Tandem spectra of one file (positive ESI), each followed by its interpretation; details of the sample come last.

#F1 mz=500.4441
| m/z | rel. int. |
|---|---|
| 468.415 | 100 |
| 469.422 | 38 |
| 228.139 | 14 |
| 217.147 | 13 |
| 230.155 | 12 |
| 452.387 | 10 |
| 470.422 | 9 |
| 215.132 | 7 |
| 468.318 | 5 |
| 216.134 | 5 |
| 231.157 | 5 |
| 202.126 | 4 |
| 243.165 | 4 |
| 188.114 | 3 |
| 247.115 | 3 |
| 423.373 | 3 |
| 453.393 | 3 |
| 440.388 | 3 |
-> Candidate ion formulas, none certain: C33H58NO2+ (62% of fragment height). The first would be C33H57NO2 as [M+H]+. Assuming C33H58NO2+: fragments: 468.415 C32H54NO+, 452.387 C31H50NO+, 230.155 C15H20NO+, 228.139 C15H18NO+. RT = 606 s

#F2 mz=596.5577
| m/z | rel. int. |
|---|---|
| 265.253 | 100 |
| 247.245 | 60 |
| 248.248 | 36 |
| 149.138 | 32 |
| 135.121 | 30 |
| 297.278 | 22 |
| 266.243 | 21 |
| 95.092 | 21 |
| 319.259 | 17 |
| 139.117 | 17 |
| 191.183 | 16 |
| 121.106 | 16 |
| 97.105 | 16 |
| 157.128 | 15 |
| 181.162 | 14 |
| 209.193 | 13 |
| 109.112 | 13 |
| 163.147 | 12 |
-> Best ion formula, uncertain: C37H74NO4+. A better scan would help confirm this. Much of the strong signal is not assigned to this ion. RT = 668 s

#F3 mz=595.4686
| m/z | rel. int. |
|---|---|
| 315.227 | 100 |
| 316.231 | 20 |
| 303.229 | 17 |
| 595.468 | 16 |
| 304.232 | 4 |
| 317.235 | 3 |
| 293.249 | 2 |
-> Likely formula C37H64O4 ([M+Na]+, ion C37H64NaO4+). Likely class: Fatty Acyls. (p = 0.80). RT = 588 s.
Assigned peaks: 595.468 precursor | 315.227 C19H32NaO2+
Ranked candidates for C37H64O4 [M+Na]+: CCCCCC=CCC=CCCCCCCCC(=O)OC(C=CCC=CCCCCCC)CCCCCCC(=O)O (0.21) | CCCCCC=CCC=CCCCCCCCC(=O)OC(C=CC=CCCCCCCCC(=O)OC)CCCCC (in silico) (0.04) | octadeca-9,12-dienoyloxymethyl octadeca-9,12-dienoate, CCCCCC=CCC=CCCCCCCCC(=O)OCOC(=O)CCCCCCCC=CCC=CCCCCC (0.04) | none of these (0.71)

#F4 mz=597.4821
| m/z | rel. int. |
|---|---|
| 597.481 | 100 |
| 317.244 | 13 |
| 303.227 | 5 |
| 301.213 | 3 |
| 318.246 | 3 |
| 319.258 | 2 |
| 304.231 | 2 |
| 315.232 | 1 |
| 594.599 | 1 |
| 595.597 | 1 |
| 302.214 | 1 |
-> Best ion formula, uncertain: C37H66NaO4+. A better scan would help confirm this. (p = 0.68). RT = 606 s.
Assigned peaks: 597.481 precursor | 319.258 C19H36NaO2+ | 317.244 C19H34NaO2+ | 303.227 C18H32NaO2+ | 301.213 C18H30NaO2+
Ranked candidates for C37H66O4 [M+Na]+: 8-[(Z)-octadec-9-enoyl]oxynonadeca-9,12-dienoic acid, CCCCCCC=CCC=CC(CCCCCCC(=O)O)OC(=O)CCCCCCCC=CCCCCCCCC (0.14) | none of these (0.86)

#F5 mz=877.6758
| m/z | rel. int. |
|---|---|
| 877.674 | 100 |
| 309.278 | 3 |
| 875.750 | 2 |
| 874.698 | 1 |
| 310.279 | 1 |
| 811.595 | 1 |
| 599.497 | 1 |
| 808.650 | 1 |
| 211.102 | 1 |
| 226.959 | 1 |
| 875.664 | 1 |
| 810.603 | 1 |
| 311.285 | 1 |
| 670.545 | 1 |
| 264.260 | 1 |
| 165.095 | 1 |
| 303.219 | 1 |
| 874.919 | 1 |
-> Best ion formula, uncertain: C51H94N2O7P+. Another ion of the same compound would help confirm this. RT = 629 s

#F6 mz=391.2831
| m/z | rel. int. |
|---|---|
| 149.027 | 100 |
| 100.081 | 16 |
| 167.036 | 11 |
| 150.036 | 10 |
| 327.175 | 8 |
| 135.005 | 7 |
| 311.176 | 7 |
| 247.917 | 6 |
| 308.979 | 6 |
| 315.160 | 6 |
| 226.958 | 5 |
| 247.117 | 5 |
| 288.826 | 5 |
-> Best ion formula, uncertain: C24H39O4+. Much of the strong signal is not assigned to this ion. RT = 770 s

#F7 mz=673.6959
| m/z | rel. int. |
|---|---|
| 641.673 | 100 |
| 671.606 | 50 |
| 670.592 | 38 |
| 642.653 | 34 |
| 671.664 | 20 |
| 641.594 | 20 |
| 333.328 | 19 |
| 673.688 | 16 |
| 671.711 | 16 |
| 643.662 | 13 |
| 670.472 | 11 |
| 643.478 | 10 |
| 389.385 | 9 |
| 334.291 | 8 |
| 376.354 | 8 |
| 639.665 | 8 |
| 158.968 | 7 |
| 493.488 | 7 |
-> Neutral losses: CH5N to 642.653, CH4O to 641.673. RT = 713 s

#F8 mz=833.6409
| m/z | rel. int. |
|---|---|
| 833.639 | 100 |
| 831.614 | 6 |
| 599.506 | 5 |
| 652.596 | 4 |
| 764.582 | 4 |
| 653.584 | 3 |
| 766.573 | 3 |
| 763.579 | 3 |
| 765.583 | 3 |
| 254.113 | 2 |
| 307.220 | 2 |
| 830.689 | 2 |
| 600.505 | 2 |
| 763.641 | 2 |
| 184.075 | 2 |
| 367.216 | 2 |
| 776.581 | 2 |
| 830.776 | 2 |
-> Neutral losses: C5H8 to 765.583, C6H12O6 to 653.584. RT = 634 s

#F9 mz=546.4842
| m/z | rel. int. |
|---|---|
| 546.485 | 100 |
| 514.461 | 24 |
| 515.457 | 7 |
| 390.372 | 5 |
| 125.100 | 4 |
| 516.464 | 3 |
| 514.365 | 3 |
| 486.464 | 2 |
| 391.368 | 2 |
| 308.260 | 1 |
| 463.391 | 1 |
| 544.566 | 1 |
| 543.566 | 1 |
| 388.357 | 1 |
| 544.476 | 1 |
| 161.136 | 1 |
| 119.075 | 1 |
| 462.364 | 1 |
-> Neutral losses: CH4O to 514.461, C2H4O2 to 486.464. Candidate ion formulas, none certain: C35H64NO3+ (43% of fragment height). RT = 639 s

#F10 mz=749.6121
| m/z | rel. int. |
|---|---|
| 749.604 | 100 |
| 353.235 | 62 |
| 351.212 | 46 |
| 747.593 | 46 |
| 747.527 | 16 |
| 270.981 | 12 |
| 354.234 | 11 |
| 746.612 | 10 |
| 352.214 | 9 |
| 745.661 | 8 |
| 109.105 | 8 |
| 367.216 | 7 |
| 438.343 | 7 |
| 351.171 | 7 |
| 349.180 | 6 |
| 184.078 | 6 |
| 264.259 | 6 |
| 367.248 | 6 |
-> Candidate ion formulas, none certain: C41H86N2O7P+ (71% of fragment height). RT = 710 s

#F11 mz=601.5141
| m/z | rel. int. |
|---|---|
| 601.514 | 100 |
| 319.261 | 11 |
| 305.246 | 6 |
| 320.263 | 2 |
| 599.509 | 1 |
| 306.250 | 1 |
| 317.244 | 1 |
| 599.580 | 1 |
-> Likely formula C37H70O4 ([M+Na]+, ion C37H70NaO4+). Another ion of the same compound would help confirm this. (p = 0.73). RT = 665 s

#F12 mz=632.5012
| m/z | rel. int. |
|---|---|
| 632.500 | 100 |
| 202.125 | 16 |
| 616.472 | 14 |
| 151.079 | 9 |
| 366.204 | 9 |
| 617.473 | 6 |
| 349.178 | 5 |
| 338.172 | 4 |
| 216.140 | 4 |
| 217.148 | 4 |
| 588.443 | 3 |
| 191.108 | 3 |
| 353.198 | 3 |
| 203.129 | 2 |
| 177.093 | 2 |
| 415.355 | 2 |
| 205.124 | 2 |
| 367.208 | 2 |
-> Candidate ion formulas, none certain: C34H70N3O5S+ (97% of fragment height). RT = 629 s

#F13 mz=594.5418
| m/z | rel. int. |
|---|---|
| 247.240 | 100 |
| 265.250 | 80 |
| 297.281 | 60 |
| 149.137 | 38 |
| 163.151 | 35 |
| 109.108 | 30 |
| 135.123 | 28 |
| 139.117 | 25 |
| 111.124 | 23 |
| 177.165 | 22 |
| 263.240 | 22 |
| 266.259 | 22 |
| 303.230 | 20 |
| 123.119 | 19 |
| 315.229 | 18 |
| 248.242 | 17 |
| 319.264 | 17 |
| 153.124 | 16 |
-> Likely formula C37H68O4 ([M+NH4]+, ion C37H72NO4+). Another ion of the same compound would help confirm this. (p = 0.84). RT = 632 s.
Assigned peaks: 319.264 C21H35O2+ | 315.229 C21H31O2+ | 303.230 C20H31O2+ | 297.281 C19H37O2+ | 265.250 C18H33O+ | 247.240 C18H31+ | 177.165 C13H21+

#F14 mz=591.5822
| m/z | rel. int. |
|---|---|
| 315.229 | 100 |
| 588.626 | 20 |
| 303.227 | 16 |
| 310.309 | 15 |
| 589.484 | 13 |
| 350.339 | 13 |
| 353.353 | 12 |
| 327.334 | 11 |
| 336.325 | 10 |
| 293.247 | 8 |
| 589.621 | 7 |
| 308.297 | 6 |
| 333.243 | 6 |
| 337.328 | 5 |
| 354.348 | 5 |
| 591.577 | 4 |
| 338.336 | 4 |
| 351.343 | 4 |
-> Candidate ion formulas, none certain: C38H75N2O2+ (50% of fragment height). RT = 587 s

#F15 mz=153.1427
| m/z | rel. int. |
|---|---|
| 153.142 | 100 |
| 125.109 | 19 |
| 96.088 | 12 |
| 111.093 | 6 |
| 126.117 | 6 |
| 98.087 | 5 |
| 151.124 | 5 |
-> Not annotated. RT = 660 s

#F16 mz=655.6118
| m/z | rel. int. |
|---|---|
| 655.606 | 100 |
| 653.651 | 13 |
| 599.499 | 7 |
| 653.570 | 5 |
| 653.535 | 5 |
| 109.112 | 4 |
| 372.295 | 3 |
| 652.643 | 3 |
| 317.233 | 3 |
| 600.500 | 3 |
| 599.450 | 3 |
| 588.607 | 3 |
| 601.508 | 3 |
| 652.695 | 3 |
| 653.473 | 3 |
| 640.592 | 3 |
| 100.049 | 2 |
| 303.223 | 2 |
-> Small ions: 100.049 C3H6N3O+. RT = 640 s

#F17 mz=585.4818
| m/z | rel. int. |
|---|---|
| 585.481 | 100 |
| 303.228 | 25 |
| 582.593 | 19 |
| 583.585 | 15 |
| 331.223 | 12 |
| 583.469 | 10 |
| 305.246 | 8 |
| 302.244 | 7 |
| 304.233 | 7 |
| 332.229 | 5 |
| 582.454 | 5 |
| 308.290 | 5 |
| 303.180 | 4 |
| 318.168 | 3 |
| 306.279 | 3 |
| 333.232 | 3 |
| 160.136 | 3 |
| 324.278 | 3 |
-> Best ion formula, uncertain: C38H65O4+. Another ion of the same compound would help confirm this. RT = 591 s

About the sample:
Source given for the study: animalia
Acquired on: maXis
Preparation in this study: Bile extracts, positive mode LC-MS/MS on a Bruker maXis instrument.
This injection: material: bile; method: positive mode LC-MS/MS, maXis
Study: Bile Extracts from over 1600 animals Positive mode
